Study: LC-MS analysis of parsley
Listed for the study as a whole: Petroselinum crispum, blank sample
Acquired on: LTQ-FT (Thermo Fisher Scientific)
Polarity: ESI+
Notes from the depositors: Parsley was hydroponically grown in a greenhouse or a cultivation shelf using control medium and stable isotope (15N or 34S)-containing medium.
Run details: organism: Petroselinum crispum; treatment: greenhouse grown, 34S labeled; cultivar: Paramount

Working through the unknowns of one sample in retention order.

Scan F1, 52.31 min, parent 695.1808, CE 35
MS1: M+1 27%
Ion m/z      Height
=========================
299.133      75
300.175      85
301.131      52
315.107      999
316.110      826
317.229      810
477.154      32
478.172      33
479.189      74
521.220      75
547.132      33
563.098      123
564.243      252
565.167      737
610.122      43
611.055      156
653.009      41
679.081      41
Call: Composition C31H35O18+; not identified further. A better scan would help confirm this.

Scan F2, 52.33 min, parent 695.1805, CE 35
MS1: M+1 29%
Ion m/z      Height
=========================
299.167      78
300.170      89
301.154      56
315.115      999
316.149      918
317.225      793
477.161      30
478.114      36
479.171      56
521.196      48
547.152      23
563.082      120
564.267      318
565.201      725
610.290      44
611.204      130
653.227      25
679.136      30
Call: Composition C31H35O18+; not identified further. A better scan would help confirm this.

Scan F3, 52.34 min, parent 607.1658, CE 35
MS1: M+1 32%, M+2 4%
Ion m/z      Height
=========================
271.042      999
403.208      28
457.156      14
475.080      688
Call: Composition C28H31O15+; not identified further. A better scan would help confirm this.

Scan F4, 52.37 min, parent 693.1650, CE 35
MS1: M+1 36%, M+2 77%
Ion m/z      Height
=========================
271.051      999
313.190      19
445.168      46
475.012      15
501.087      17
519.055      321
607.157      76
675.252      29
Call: Candidate ion formulas, none certain: C30H30N4NaO14+ (94% of fragment height). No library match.

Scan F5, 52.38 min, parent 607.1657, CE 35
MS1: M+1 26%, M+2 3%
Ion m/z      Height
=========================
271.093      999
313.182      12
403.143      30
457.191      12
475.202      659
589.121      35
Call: Composition C28H31O15+; not identified further. A better scan would help confirm this. Some main peaks are unassigned, so the spectrum may be mixed.

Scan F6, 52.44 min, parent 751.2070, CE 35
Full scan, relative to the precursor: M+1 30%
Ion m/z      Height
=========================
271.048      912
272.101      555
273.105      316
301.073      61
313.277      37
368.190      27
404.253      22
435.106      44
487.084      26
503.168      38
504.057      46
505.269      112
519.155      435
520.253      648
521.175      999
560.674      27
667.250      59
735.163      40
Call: Candidate ion formulas, none certain: C28H40N4O18P+ (90% of fragment height). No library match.

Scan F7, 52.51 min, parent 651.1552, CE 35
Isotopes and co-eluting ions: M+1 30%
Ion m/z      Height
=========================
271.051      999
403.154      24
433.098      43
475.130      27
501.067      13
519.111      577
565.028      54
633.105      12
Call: Composition C29H31O17+; not identified further. A better scan would help confirm this. Some main peaks are unassigned, so the spectrum may be mixed.

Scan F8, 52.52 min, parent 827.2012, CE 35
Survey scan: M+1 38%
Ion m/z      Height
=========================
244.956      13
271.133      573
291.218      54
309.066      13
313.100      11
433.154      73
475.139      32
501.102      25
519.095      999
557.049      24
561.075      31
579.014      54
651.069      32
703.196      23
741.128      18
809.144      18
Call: Composition C39H39O20+; not identified further. A better scan would help confirm this.

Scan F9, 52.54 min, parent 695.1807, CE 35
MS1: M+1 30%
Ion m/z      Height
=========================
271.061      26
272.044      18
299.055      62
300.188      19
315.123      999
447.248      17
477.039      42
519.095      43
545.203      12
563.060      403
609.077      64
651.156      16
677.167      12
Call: Composition C31H35O18+; not identified further. A better scan would help confirm this. Estimated probability 0.97.
Peaks:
299.055 C16H11O6+
315.123 C18H19O5+

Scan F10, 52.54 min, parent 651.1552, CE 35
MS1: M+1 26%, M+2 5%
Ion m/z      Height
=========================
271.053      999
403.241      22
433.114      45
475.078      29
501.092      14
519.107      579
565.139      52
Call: Composition C29H31O17+; not identified further. A better scan would help confirm this.

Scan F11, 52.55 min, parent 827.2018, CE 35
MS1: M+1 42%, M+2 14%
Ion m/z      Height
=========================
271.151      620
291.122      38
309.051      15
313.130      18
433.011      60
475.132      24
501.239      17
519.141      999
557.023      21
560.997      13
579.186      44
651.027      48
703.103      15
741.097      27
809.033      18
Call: Composition C39H39O20+; not identified further. A better scan would help confirm this.

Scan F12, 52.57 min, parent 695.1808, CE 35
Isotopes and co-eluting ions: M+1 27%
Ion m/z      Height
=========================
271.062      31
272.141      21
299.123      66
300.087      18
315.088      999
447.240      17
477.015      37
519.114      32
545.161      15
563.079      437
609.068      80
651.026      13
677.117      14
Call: Composition C31H35O18+; not identified further. A better scan would help confirm this. Estimated probability 0.96.
Peaks:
315.088 C17H15O6+

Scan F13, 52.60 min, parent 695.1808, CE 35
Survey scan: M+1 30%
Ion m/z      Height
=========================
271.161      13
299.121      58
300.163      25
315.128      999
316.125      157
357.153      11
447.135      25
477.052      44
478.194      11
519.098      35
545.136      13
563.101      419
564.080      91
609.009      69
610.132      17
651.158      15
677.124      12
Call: Composition C31H35O18+; not identified further. A better scan would help confirm this. Estimated probability 0.96.
Peaks:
315.128 C11H23O10+
316.125 C25H16+•
477.052 C17H17O16+
563.101 C25H23O15+

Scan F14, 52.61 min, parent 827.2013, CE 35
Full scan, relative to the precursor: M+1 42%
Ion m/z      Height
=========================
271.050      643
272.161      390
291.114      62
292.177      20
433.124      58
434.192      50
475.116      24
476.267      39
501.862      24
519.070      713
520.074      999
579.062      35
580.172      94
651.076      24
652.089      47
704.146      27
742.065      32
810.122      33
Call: Composition C39H39O20+; not identified further. A better scan would help confirm this.

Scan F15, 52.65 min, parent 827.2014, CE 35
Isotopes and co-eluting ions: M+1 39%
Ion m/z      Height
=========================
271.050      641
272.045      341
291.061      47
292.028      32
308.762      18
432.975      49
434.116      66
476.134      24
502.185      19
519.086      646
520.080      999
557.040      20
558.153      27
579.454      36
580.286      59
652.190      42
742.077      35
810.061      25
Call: Composition C39H39O20+; not identified further. A better scan would help confirm this.

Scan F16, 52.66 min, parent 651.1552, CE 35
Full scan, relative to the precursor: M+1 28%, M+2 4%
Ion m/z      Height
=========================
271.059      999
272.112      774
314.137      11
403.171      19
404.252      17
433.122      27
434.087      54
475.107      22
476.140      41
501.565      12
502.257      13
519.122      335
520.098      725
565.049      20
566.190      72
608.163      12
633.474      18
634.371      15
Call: Composition C29H31O17+; not identified further. A better scan would help confirm this. Estimated probability 0.98.
Peaks:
271.059 C15H11O5+
520.098 C27H20O11+•

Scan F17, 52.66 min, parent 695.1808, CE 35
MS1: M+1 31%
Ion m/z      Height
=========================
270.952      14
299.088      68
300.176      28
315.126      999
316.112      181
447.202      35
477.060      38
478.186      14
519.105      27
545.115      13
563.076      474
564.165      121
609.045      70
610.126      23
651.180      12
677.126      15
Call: Composition C31H35O18+; not identified further. A better scan would help confirm this.

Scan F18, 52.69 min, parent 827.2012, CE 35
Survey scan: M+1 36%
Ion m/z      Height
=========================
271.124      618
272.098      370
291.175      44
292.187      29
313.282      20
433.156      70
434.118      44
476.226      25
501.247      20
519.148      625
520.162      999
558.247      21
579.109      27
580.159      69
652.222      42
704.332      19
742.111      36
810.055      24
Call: Composition C39H39O20+; not identified further. A better scan would help confirm this.

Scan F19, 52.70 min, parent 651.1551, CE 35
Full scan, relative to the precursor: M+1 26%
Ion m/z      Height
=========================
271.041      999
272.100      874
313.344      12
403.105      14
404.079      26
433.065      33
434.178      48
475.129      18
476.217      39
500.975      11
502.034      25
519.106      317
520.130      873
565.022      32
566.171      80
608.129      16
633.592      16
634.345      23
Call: Composition C29H31O17+; not identified further. A better scan would help confirm this. Some main peaks are unassigned, so the spectrum may be mixed.

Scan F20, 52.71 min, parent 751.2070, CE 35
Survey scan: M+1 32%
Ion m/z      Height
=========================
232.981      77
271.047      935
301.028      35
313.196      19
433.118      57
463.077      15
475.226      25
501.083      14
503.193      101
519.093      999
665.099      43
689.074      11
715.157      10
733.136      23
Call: Candidate ion formulas, none certain: C28H40N4O18P+ (91% of fragment height). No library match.

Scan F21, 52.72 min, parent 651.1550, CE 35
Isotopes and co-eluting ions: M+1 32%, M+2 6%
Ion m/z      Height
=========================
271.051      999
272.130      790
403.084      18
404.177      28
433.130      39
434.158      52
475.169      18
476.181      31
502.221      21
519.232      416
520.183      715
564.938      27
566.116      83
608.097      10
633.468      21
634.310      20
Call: Composition C29H31O17+; not identified further. A better scan would help confirm this. Some main peaks are unassigned, so the spectrum may be mixed.

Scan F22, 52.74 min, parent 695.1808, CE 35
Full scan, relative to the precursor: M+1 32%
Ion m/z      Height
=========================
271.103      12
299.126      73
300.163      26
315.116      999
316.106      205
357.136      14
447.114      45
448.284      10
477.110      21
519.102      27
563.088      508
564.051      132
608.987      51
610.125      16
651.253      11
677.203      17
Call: Composition C31H35O18+; not identified further. A better scan would help confirm this. Estimated probability 0.96.
Peaks:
315.116 C25H15+
447.114 C18H23O13+
563.088 C21H23O18+

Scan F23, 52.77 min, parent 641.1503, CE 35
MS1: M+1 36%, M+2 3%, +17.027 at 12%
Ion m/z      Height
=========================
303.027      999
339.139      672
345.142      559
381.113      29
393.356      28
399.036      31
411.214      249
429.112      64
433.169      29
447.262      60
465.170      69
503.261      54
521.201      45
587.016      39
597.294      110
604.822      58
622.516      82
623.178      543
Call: Candidate ion formulas, none certain: C32H33O10S2+ (63% of fragment height). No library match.

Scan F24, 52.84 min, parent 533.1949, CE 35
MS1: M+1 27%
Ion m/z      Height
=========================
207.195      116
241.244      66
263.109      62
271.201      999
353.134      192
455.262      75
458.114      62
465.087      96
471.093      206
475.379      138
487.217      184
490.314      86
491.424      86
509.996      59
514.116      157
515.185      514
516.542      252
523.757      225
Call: Losses from the precursor: H2O to 515.185. Candidate ion formulas, none certain: C26H33N2O8S+ (37% of fragment height). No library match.

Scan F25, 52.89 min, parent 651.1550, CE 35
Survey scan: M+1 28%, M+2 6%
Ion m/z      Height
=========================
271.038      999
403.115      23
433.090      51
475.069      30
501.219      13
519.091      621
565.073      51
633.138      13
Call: Ion C29H31O17+, likely [M+H]+ of C29H30O17; structure open. A better scan would help confirm this. Estimated probability 0.77.
Peaks:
519.091 C27H19O11+
